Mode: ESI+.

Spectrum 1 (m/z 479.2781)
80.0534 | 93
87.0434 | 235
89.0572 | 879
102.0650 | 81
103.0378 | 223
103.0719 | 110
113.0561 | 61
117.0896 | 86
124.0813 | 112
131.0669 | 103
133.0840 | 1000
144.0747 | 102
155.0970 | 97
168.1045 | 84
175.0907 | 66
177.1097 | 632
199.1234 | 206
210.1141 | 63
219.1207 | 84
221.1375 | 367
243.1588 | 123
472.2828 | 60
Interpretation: Low-mass fragments fit 103.0378 C4H7O3+, 102.0650 C3H8N3O+, 87.0434 C4H7O2+. RT 3.6 min.

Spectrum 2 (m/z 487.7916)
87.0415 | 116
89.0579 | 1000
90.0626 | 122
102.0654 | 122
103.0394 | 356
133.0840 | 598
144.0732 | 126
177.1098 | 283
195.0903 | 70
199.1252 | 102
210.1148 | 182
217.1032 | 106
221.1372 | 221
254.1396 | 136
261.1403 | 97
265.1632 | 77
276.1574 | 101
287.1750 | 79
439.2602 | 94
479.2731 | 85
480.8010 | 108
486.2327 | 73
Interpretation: Low-mass fragments fit 103.0394 C4H7O3+, 102.0654 C3H8N3O+. RT 3.6 min.

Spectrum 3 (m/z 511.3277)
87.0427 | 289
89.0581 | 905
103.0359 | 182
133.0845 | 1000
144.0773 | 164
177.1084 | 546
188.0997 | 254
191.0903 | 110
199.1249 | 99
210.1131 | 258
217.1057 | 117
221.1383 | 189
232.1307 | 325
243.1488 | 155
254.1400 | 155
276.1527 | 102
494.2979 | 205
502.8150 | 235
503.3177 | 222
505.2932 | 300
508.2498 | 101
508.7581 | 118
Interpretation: Best ion formula, uncertain: C28H47O8+. A better scan would help confirm this. Much of the strong signal is not assigned to this ion. RT 3.6 min.

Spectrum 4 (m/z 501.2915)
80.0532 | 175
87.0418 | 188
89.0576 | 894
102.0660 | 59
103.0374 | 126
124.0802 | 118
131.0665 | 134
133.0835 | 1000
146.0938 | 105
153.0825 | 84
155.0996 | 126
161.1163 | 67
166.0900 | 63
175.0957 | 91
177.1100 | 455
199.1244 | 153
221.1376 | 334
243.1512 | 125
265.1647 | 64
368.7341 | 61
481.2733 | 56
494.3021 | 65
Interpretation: Best ion formula, uncertain: C22H45O12+. A better scan would help confirm this. Much of the strong signal is not assigned to this ion. RT 3.6 min.

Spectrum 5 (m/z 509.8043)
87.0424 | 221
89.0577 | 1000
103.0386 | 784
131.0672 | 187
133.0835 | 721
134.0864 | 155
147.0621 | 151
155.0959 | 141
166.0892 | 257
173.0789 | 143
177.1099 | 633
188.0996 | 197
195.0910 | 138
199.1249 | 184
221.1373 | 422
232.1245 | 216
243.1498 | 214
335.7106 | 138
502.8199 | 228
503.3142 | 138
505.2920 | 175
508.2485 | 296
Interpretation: Low-mass fragments fit 103.0386 C4H7O3+. RT 3.6 min.

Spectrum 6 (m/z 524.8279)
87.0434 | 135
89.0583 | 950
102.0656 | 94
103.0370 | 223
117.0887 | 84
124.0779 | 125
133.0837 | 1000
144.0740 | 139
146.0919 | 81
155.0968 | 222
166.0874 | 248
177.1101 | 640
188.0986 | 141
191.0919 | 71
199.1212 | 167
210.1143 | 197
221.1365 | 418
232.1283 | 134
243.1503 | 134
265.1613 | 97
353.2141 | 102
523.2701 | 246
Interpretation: Low-mass fragments fit 146.0919 C5H12N3O2+, 102.0656 C3H8N3O+, 87.0434 C4H7O2+. RT 3.7 min.

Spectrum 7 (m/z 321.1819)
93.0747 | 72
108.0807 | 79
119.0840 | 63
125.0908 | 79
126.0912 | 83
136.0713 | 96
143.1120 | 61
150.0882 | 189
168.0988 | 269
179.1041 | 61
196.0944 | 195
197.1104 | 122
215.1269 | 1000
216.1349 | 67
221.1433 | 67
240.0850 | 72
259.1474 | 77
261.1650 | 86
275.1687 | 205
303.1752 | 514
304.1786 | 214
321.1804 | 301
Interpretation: Likely formula C17H24N2O4 ([M+H]+, ion C17H25N2O4+). A better scan would help confirm this. Estimated probability 0.88. RT 3.7 min.
Annotated peaks: 321.1804: precursor; 215.1269: C11H19O4+; 126.0912: C7H12NO+; 108.0807: C7H10N+

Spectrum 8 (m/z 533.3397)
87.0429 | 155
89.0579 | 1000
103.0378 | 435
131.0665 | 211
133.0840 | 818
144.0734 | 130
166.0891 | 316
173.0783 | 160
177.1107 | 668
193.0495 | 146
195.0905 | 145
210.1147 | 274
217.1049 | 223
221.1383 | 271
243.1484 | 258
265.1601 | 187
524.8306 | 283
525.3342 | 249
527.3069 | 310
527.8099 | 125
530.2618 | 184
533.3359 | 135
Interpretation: Low-mass fragments fit 103.0378 C4H7O3+, 87.0429 C4H7O2+. RT 3.7 min.

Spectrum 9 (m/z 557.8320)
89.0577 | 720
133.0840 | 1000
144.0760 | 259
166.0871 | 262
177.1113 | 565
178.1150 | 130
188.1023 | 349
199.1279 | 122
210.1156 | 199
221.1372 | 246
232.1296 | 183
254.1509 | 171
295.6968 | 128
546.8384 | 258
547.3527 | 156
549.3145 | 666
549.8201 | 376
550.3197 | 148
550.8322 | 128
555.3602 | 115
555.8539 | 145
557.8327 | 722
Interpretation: Low-mass fragments fit 144.0760 C5H10N3O2+. RT 3.7 min.

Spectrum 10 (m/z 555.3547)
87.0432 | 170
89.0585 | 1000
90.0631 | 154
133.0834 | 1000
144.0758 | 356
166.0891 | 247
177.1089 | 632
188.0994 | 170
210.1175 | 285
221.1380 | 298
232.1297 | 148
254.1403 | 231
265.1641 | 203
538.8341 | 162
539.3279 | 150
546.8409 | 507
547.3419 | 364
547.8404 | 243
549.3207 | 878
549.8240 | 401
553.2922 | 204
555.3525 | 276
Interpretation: Best ion formula, uncertain: C30H51O9+. A better scan would help confirm this. Much of the strong signal is not assigned to this ion. RT 3.7 min.

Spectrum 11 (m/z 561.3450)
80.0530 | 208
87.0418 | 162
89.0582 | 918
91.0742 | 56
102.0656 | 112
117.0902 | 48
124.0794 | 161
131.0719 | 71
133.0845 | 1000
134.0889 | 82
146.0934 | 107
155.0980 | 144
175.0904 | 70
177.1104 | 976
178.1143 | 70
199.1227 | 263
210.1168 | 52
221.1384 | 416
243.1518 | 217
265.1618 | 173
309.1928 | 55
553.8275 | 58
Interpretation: Low-mass fragments fit 102.0656 C3H8N3O+, 91.0742 C4H11O2+. RT 3.7 min.

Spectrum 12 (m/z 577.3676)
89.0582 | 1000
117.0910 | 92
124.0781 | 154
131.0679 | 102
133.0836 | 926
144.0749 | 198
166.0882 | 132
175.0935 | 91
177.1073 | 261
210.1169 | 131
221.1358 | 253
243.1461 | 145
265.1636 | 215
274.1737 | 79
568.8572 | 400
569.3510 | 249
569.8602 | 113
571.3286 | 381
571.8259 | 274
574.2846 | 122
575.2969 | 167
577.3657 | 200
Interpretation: Low-mass fragments fit 117.0910 C6H13O2+. RT 3.7 min.

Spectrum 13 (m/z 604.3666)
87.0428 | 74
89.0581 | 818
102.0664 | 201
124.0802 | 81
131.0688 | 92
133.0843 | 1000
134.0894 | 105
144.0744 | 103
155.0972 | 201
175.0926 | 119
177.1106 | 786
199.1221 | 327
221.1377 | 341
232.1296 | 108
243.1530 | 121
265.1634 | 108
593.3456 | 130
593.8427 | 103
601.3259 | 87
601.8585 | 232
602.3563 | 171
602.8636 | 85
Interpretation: Best ion formula, uncertain: C30H54NO11+. A better scan would help confirm this. Much of the strong signal is not assigned to this ion. RT 3.8 min.

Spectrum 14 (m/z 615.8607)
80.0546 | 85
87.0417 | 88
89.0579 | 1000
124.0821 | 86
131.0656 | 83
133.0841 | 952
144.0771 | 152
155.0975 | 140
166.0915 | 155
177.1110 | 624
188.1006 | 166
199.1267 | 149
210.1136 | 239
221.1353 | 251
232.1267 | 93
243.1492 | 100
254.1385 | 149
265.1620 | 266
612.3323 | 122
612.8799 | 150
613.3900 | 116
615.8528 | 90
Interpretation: No confident match or formula. RT 3.8 min.

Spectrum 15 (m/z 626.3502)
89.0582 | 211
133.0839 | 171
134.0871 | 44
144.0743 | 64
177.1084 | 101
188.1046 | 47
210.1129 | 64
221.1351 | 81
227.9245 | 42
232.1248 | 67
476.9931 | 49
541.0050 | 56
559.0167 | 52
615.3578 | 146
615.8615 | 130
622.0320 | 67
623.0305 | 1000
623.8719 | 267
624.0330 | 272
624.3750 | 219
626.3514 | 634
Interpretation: Best ion formula, uncertain: C32H52NO11+. A better scan would help confirm this. Much of the strong signal is not assigned to this ion. RT 3.8 min.

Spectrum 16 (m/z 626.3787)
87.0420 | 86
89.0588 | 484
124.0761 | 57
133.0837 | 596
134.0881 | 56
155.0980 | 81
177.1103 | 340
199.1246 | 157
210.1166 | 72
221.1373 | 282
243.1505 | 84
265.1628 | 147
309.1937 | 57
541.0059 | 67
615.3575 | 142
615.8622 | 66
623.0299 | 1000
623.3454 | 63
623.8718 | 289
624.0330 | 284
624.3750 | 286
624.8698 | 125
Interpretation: Low-mass fragments fit 124.0761 C7H10NO+, 89.0588 C4H9O2+. Possible markers: 89.0588 (polyethylene glycol unit). RT 3.8 min.

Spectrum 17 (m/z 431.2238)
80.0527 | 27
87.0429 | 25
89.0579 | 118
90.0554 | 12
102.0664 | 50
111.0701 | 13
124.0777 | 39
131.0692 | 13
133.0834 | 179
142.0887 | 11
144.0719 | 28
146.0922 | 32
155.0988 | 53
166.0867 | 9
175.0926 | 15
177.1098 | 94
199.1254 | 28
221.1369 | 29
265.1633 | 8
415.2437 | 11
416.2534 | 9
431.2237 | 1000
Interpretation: Low-mass fragments fit 90.0554 C3H8NO2+, 87.0429 C4H7O2+. RT 3.8 min.

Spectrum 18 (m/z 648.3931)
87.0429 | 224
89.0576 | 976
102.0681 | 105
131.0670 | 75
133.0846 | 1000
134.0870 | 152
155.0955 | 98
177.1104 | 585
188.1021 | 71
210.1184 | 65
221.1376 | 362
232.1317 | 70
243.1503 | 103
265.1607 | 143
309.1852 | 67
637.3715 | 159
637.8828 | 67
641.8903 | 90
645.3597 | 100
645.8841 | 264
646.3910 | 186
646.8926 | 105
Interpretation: Best ion formula, uncertain: C32H58NO12+. A better scan would help confirm this. RT 3.8 min.

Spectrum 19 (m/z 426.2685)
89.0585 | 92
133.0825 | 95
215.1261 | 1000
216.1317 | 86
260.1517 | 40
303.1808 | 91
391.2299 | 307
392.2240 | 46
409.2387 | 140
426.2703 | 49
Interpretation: Best ion formula, uncertain: C19H40NO9+. This spectrum alone may not be enough to confirm it. Estimated probability 0.57. RT 3.8 min.
Annotated peaks: 426.2703: precursor; 391.2299: C19H35O8+ (H2O + NH3 lost); 215.1261: C11H19O4+

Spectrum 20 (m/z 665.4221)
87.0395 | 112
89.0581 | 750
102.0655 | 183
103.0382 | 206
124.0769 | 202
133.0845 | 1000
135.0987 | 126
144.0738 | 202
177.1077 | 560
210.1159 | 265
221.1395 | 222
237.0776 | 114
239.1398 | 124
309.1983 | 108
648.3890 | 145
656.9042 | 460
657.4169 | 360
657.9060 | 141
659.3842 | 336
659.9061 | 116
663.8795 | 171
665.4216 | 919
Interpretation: Best ion formula, uncertain: C32H61N2O12+. Another ion of the same compound would help confirm this. RT 3.8 min.

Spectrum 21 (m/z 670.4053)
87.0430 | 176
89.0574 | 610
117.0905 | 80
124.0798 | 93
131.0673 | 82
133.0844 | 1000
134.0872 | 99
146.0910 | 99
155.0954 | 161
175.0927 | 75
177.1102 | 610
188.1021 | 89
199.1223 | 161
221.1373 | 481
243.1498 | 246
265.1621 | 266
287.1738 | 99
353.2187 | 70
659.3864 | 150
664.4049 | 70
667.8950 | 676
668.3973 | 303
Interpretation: Low-mass fragments fit 87.0430 C4H7O2+. RT 3.8 min.

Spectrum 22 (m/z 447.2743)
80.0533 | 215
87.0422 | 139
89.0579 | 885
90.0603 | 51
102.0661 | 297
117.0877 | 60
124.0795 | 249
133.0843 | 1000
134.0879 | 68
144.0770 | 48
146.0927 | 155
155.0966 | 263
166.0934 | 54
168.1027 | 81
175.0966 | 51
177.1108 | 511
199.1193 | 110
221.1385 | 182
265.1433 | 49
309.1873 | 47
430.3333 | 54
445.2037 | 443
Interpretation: Best ion formula, uncertain: C26H39O6+. Another ion of the same compound would help confirm this. Much of the strong signal is not assigned to this ion. RT 3.8 min.

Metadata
Species: Homo sapiens
MS platform: maXis impact HD
Method: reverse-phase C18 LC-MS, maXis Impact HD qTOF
Extract: 90% ethanol-water
Material: stool (fecal swab)
Project: American Gut Phase 1 - Metabolomics
